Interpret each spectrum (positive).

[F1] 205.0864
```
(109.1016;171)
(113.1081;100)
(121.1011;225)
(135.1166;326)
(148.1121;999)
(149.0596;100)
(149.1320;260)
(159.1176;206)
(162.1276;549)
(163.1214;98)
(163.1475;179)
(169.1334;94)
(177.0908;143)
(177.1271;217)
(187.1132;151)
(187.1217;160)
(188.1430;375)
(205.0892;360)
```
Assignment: Tentative composition C12H13O3+. The call may need more than this one scan. Eluted at 65.0 min.

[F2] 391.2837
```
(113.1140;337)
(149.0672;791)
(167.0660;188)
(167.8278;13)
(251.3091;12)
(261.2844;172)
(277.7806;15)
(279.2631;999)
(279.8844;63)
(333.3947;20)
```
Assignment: Tentative composition C24H39O4+. A better scan would help confirm this. Much of the strong signal is not assigned to this ion. Eluted at 64.5 min.

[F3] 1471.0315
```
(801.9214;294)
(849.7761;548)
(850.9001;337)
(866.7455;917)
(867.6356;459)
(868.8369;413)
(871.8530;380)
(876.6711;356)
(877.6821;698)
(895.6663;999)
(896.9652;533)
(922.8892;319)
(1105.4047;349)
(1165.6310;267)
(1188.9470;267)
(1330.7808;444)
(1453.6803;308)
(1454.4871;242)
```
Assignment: Tentative composition C81H150NO17P2+. Much of the strong signal is not assigned to this ion. Eluted at 66.8 min.

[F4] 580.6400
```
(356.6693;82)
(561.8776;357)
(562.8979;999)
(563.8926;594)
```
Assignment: Reads as inorganic or metal-containing ion. Eluted at 68.9 min.

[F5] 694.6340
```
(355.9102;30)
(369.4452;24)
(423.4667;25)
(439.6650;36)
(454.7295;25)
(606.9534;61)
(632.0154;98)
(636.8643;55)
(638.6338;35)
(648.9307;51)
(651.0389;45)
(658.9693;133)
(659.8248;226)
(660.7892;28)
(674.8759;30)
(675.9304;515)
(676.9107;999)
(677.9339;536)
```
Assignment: Reads as inorganic or metal-containing ion. Eluted at 64.4 min.

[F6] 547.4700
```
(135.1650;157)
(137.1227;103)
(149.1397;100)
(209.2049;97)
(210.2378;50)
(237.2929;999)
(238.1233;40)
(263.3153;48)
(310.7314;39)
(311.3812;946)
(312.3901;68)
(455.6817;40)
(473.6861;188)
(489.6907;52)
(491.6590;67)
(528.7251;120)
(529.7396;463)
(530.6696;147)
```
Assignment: Ion formula C35H63O4+; adduct and structure open. A better scan would help confirm this. Eluted at 69.0 min.

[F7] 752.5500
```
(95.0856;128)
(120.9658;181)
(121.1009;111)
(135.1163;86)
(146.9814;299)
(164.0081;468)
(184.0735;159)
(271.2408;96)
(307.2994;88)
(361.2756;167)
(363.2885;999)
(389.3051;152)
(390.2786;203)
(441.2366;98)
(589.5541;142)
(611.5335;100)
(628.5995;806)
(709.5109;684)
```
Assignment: Losses from the precursor: C2H8NO4P to 611.5335. Fragments with one fitting formula: 135.1163 C10H15+, 121.1009 C9H13+, 95.0856 C7H11+. No confident formula. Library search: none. Eluted at 62.7 min.

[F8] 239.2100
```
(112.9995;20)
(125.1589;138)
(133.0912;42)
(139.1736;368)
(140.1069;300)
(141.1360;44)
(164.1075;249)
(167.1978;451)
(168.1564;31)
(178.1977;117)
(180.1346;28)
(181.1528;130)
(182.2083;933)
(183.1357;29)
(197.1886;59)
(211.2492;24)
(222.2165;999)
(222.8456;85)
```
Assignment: Ion formula C14H27N2O+; adduct and structure open. A better scan would help confirm this. Much of the strong signal is not assigned to this ion. Eluted at 67.6 min.

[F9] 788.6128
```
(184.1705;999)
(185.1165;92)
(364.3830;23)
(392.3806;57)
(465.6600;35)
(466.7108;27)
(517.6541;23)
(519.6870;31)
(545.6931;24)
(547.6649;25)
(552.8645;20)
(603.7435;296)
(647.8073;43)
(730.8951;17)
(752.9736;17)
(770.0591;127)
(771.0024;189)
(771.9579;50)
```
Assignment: A weak lead: PC 36:1, C44H86NO8P, [M+H]+. Eluted at 67.0 min.
Assigned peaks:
184.1705: C11H22NO+
185.1165: C10H17O3+

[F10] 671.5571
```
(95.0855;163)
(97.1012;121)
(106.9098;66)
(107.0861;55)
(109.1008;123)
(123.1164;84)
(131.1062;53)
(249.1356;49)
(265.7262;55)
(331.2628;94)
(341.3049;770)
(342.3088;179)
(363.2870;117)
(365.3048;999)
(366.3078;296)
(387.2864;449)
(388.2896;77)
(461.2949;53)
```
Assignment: Tentative composition C41H76NaO5+. Eluted at 64.5 min.
Assigned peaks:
95.0855: C7H11+
97.1012: C7H13+
107.0861: C8H11+
109.1008: C8H13+
123.1164: C9H15+
131.1062: C7H15O2+
331.2628: C22H35O2+
341.3049: C21H41O3+
363.2870: C21H40NaO3+
365.3048: C23H41O3+
387.2864: C23H40NaO3+

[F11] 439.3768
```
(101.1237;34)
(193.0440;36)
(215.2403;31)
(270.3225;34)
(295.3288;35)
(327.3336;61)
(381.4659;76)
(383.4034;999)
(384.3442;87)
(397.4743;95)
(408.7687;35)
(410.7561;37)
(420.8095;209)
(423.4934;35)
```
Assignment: Tentative composition C27H51O4+. A better scan would help confirm this. Much of the strong signal is not assigned to this ion. Eluted at 64.8 min.

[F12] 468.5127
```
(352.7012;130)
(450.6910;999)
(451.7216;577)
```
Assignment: Tentative composition C31H66NO+. Eluted at 63.2 min.

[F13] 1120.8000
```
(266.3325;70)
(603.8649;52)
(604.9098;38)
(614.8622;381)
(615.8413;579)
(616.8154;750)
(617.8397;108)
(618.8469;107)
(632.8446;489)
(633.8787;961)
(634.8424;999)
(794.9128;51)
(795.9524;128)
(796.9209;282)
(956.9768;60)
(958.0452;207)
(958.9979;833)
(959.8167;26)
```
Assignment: Tentative composition C60H112NO17+. What was isolated is the M+2 isotope of that ion. Eluted at 62.2 min.

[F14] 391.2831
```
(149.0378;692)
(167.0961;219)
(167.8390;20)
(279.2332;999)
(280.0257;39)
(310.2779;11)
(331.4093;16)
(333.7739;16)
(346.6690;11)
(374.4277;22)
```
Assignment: Tentative composition C24H39O4+. Eluted at 67.6 min.
Assigned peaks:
279.2332: C18H31O2+ (C6H8O2 lost)
Possible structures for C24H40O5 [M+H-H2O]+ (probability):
30% cholic acid, CC(CCC(=O)O)C1CCC2C3C(O)CC4CC(O)CCC4(C)C3CC(O)C12C
70% other

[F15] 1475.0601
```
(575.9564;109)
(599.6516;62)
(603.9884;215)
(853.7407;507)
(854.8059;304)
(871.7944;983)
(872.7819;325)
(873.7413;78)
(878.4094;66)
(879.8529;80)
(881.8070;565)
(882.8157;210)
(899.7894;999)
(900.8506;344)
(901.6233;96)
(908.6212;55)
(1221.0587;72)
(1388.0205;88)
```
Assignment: Tentative composition C81H154NO17P2+. Another ion of the same compound would help confirm this. Much of the strong signal is not assigned to this ion. Eluted at 67.5 min.

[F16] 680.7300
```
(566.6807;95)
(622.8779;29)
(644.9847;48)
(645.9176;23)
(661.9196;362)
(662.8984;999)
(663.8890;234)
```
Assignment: Reads as inorganic or metal-containing ion. Eluted at 66.9 min.

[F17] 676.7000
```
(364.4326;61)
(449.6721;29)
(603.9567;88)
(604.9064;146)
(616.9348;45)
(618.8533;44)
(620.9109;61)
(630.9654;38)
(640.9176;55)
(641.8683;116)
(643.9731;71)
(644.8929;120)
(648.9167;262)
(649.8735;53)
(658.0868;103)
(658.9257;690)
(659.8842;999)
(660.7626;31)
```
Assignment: Reads as inorganic or metal-containing ion. Eluted at 68.3 min.

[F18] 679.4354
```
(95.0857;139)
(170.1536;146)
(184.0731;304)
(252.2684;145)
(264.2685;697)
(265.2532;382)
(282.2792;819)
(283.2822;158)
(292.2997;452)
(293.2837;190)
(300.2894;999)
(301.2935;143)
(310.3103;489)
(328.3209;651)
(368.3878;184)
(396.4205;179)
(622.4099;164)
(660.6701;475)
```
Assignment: Fragments with one fitting formula: 95.0857 C7H11+. No confident formula. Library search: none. Eluted at 63.2 min.

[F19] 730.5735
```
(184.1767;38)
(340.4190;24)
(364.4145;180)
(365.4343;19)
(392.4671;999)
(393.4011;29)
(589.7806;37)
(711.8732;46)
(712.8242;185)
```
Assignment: Tentative composition C41H81NO7P+. Much of the strong signal is not assigned to this ion. Eluted at 63.1 min.

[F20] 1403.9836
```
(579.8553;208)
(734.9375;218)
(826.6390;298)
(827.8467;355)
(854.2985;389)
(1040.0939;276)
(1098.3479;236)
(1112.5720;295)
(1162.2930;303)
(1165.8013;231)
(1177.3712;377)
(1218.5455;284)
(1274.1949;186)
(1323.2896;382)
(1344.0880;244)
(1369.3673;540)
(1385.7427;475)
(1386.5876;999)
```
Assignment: Tentative composition C77H145O17P2+. Another ion of the same compound would help confirm this. Much of the strong signal is not assigned to this ion. Eluted at 65.8 min.

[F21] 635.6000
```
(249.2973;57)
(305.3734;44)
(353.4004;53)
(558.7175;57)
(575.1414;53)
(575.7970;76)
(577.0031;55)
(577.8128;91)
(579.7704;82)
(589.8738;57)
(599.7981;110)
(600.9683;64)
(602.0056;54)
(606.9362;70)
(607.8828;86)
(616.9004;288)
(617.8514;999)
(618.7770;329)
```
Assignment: Reads as inorganic or metal-containing ion. Eluted at 67.2 min.

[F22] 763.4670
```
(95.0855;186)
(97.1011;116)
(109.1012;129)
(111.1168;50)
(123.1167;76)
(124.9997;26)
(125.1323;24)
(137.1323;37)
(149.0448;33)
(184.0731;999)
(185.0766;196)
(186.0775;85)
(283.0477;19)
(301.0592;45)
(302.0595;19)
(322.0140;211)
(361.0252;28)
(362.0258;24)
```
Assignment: Fragments with one fitting formula: 123.1167 C9H15+, 111.1168 C8H15+, 109.1012 C8H13+, 97.1011 C7H13+, 95.0855 C7H11+. No confident formula. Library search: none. Eluted at 63.9 min.

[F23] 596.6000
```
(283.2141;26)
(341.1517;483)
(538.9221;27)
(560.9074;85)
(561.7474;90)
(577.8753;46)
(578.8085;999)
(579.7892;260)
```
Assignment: Reads as inorganic or metal-containing ion. Eluted at 65.6 min.

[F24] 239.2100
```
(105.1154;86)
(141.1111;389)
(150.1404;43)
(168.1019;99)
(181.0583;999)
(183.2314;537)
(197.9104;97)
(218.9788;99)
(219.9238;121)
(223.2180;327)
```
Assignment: Ion formula C14H27N2O+; adduct and structure open. A better scan would help confirm this. Much of the strong signal is not assigned to this ion. Eluted at 65.1 min.

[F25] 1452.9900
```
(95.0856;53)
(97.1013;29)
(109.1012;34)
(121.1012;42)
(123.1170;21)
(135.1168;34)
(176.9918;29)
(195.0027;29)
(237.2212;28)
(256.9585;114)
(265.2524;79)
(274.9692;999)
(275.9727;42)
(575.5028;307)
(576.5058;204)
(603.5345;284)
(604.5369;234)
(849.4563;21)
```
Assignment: A weak lead: CL 70:4, C79H146O17P2, [M+Na]+. What was isolated is the M+1 isotope of that ion. Eluted at 66.7 min.

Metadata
Source: Homo sapiens
Acquired on: LTQ Orbitrap Velos
Run details: time: 12 h; material: primary human airway epithelial cells; treatment: icMERS-CoV infection; method: lipidomics LC-MS/MS positive mode, HSS T3 column, LTQ Orbitrap Velos
Dataset: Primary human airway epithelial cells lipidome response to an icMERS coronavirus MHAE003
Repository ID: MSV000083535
